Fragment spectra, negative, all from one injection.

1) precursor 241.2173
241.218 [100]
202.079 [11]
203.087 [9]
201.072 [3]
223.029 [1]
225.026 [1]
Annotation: The ion is C15H29O2-. Elutes at 0.4 min. Energy setting: 40.

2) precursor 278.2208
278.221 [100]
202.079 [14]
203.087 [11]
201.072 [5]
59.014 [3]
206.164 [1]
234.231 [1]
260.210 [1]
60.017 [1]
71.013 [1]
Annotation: The ion is C18H29O2-. What was isolated is the M+1 isotope of that ion. Elutes at 0.4 min. Energy setting: 40.

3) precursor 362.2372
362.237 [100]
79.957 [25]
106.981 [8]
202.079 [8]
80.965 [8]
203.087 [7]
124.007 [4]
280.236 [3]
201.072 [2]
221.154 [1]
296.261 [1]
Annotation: [M-H]- of C18H37NO4S; a weak lead is Tau-C16:0, CCCCCCCCCCCCCCCC(=O)NCCS(=O)(=O)O or something close to it. Likely class: Fatty Acyls. Estimated probability 0.63. Elutes at 0.4 min. Energy setting: 40.
Peak formulas, by exact mass: 80.965 HO3S- | 106.981 C2H3O3S- | 124.007 C2H6NO3S- | 296.261 C18H34NO2- (loss of H2O2S) | 362.237 precursor
Possible structures for C18H37NO4S [M-H]- (probability): 63% Tau-C16:0, CCCCCCCCCCCCCCCC(=O)NCCS(=O)(=O)O | 37% none of these

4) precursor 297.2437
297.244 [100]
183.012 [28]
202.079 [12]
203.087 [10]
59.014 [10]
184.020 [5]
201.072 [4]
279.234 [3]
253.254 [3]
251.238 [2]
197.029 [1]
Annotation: The ion is C18H33O3-. The spectrum may be mixed. Elutes at 0.4 min. Energy setting: 40.

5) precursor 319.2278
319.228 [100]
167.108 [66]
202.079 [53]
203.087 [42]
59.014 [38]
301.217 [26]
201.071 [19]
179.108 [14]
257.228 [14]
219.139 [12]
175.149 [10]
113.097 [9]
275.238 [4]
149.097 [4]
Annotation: Probably FA 20:4;O, C20H32O3, as [M-H]-. Estimated probability 0.71. Elutes at 0.4 min. Energy setting: 40.
Peak formulas, by exact mass: 59.014 C2H3O2- | 113.097 C7H13O- | 149.097 C10H13O- | 167.108 C10H15O2- | 175.149 C13H19- | 179.108 C11H15O2- | 219.139 C14H19O2- | 257.228 C19H29- (loss of CH2O3) | 275.238 C19H31O- (loss of CO2) | 301.217 C20H29O2- (loss of H2O) | 319.228 precursor

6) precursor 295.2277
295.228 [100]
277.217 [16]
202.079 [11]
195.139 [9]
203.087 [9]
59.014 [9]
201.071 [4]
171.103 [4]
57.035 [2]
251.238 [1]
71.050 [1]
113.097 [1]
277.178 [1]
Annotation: Likely formula C18H32O3 ([M-H]-, ion C18H31O3-). Likely class: Fatty Acyls. Estimated probability 0.97. Elutes at 0.4 min. Energy setting: 40.
Peak formulas, by exact mass: 57.035 C3H5O- | 59.014 C2H3O2- | 71.050 C4H7O- | 113.097 C7H13O- | 171.103 C9H15O3- | 195.139 C12H19O2- | 251.238 C17H31O- (loss of CO2) | 277.217 C18H29O2- (loss of H2O) | 295.228 precursor

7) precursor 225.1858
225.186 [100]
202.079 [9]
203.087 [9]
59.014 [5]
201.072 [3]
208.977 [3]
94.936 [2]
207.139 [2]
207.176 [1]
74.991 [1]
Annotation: The ion is C14H25O2-. Elutes at 0.4 min. Energy setting: 40.

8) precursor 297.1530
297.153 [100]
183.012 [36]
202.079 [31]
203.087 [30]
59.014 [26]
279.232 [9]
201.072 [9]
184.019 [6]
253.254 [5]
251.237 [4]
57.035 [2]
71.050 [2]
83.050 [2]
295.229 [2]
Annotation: Likely formula C16H26O3S ([M-H]-, ion C16H25O3S-). The spectrum may be mixed. Elutes at 0.4 min. Energy setting: 40.

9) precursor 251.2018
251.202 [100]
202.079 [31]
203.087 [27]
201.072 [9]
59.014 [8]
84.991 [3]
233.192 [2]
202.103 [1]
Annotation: Ion formula probably C16H27O2-. May be an in-source fragment. Elutes at 0.4 min. Energy setting: 40.

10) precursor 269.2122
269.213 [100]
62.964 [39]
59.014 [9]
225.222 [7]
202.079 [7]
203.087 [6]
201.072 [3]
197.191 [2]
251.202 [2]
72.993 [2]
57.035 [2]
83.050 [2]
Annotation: Likely formula C16H30O3 ([M-H]-, ion C16H29O3-). Elutes at 0.4 min. Energy setting: 40.

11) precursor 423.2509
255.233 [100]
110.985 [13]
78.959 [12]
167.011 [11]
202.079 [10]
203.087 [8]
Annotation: [M-H]- of C20H41O7P; a weak lead is CCCCCCCCCCCCCCCC(=O)OCC(O)COP(=O)(O)OC or something close to it. Likely class: Glycerophospholipids. Estimated probability 0.55. Elutes at 0.4 min. Energy setting: 40.
Peak formulas, by exact mass: 78.959 O3P- | 110.985 CH4O4P- | 167.011 C4H8O5P- | 255.233 C16H31O2-
Possible structures for C20H41O7P [M-H]- (probability): 55% CCCCCCCCCCCCCCCC(=O)OCC(O)COP(=O)(O)OC | 4% CCCCCCCCCCCCCCCC(=O)OC(CO)COP(=O)(O)OC (in silico) | 4% (2-methoxy-3-phosphonooxypropyl) hexadecanoate, CCCCCCCCCCCCCCCC(=O)OCC(COP(=O)(O)O)OC | 37% none of these

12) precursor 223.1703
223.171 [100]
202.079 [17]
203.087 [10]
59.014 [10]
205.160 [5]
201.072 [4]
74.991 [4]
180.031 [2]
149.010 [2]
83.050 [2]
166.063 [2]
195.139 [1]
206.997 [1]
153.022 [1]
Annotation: Ion formula probably C14H23O2-. Elutes at 0.4 min. Energy setting: 40.

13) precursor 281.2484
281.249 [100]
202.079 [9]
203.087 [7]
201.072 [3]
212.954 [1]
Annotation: The ion is C18H33O2-. May be an in-source fragment. Elutes at 0.5 min. Energy setting: 40.

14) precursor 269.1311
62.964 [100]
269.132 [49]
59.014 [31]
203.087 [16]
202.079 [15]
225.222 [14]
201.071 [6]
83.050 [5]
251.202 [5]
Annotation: Ion formula probably C14H22O3P-. Estimated probability 0.57. The spectrum may be mixed. Elutes at 0.5 min. Energy setting: 40.
Possible structures for C14H23O3P [M-H]- (probability): 13% (2,4-ditert-butylphenyl) dihydrogen phosphite, CC(C)(C)c1ccc(OP(O)O)c(C(C)(C)C)c1 | 3% (3,5-ditert-butylphenyl) dihydrogen phosphite, CC(C)(C)c1cc(OP(O)O)cc(C(C)(C)C)c1 | 84% none of these

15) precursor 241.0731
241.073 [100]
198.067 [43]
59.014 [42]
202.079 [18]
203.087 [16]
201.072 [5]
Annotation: [M-H]- of C12H10N4O2, probably lumichrome, Cc1cc2nc3[nH]c(=O)[nH]c(=O)c3nc2cc1C. Likely class: Pteridines and derivatives. Estimated probability 0.87. Elutes at 0.5 min. Energy setting: 40.
Peak formulas, by exact mass: 59.014 C2H3O2- | 198.067 C11H8N3O- (loss of HNCO) | 241.073 precursor
Possible structures for C12H10N4O2 [M-H]- (probability): 87% lumichrome, Cc1cc2nc3[nH]c(=O)[nH]c(=O)c3nc2cc1C | 3% 8-benzyl-3,7-dihydropurine-2,6-dione, O=c1[nH]c(=O)c2[nH]c(Cc3ccccc3)nc2[nH]1 | 10% none of these

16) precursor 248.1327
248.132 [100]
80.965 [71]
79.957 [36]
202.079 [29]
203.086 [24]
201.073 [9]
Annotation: Likely formula C11H23NO3S ([M-H]-, ion C11H22NO3S-). Estimated probability 0.71. Elutes at 0.5 min. Energy setting: 40.
Peak formulas, by exact mass: 80.965 HO3S- | 248.132 precursor
Possible structures for C11H23NO3S [M-H]- (probability): 20% CC(C)=CCCC(C)CNCCS(=O)(=O)O | 10% CCCCCC=CCN(C)CCS(=O)(=O)O (in silico) | 70% none of these

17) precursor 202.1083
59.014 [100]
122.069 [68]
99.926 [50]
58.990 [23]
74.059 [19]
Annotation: The ion is C9H16NO4-. The spectrum may be mixed. Elutes at 0.5 min. Energy setting: 50.

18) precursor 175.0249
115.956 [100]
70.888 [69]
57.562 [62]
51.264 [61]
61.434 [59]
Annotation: The ion is C6H7O6-. A better scan would help confirm this. Much of the strong signal is not assigned to this ion. Elutes at 0.5 min. Energy setting: 30.

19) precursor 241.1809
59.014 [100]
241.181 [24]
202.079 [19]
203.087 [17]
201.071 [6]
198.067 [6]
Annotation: Likely formula C14H26O3 ([M-H]-, ion C14H25O3-). Estimated probability 0.78. Elutes at 0.5 min. Energy setting: 40.
Peak formulas, by exact mass: 59.014 C2H3O2- | 241.181 precursor

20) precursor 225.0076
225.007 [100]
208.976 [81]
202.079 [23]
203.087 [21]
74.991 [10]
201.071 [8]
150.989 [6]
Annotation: Formula candidates: C6H9O7S- (44% of fragment height). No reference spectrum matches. Elutes at 0.5 min. Energy setting: 40.

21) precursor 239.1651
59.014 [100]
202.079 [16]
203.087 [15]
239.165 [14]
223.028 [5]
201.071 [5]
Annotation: Likely formula C14H24O3 ([M-H]-, ion C14H23O3-). Estimated probability 0.84. Elutes at 0.5 min. Energy setting: 40.
Peak formulas, by exact mass: 59.014 C2H3O2- | 239.165 precursor

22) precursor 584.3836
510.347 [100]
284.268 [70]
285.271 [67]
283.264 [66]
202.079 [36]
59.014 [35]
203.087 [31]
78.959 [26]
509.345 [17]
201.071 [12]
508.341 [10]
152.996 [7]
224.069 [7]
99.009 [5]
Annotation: Fragments with one fitting formula: 99.009 C4H3O3-, 59.014 C2H3O2-. No confident formula. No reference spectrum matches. Elutes at 0.5 min. Energy setting: 40.

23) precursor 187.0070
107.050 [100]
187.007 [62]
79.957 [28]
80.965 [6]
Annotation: [M-H]- of C7H8O4S, probably p-Cresol sulfate, Cc1ccc(OS(=O)(=O)O)cc1. Likely class: Organic sulfuric acids and derivatives. Estimated probability 0.74. Elutes at 0.5 min. Energy setting: 40.
Peak formulas, by exact mass: 80.965 HO3S- | 107.050 C7H7O- (piece *Oc1ccc(C)cc1) | 187.007 precursor
Possible structures for C7H8O4S [M-H]- (probability): 74% p-Cresol sulfate, Cc1ccc(OS(=O)(=O)O)cc1 | 5% o-cresol sulfate, Cc1ccccc1OS(=O)(=O)O | 21% none of these

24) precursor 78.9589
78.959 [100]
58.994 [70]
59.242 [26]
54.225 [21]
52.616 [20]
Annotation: Ion formula probably O3P-. May be an in-source fragment. Elutes at 0.5 min. Energy setting: 30.

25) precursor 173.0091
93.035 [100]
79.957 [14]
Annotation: The ion is C6H5O6-. This ion alone may not settle the call. The spectrum may be mixed. Elutes at 0.6 min. Energy setting: 40.

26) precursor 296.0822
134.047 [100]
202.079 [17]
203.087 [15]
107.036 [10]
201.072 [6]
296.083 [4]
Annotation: [M-H]- of C11H15N5O3S; probably 5'-methylthioadenosine, CSCC1OC(n2cnc3c(N)ncnc32)C(O)C1O or a near isomer. Estimated probability 0.79. Elutes at 0.6 min. Energy setting: 50.
Peak formulas, by exact mass: 107.036 C4H3N4- | 134.047 C5H4N5- | 296.083 precursor
Possible structures for C11H15N5O3S [M-H]- (probability): 38% 5'-methylthioadenosine, CSCC1OC(n2cnc3c(N)ncnc32)C(O)C1O | 62% none of these

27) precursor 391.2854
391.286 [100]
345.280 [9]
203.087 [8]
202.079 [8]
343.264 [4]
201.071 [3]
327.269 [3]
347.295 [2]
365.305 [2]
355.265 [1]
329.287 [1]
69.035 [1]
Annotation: The ion is C24H39O4-. Elutes at 0.6 min. Energy setting: 40.

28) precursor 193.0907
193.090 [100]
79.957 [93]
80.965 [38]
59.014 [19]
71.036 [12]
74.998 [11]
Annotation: Likely formula C8H18O3S ([M-H]-, ion C8H17O3S-). Likely class: Organic sulfonic acids and derivatives. A better scan would help confirm this. Estimated probability 0.87. Elutes at 0.6 min. Energy setting: 50.
Peak formulas, by exact mass: 59.014 C2H3O2- | 80.965 HO3S- | 193.090 precursor
Possible structures for C8H18O3S [M-H]- (probability): 43% octane-1-sulfonic acid, CCCCCCCCS(=O)(=O)O | 57% none of these

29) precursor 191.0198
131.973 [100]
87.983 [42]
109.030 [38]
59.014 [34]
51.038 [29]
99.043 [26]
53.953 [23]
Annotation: Ion formula probably C6H7O7-. A better scan would help confirm this. Much of the strong signal is not assigned to this ion. Elutes at 0.6 min. Energy setting: 30.

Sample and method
Instrument: Thermo Orbitrap Exploris 120
Run type: pooled QC
Run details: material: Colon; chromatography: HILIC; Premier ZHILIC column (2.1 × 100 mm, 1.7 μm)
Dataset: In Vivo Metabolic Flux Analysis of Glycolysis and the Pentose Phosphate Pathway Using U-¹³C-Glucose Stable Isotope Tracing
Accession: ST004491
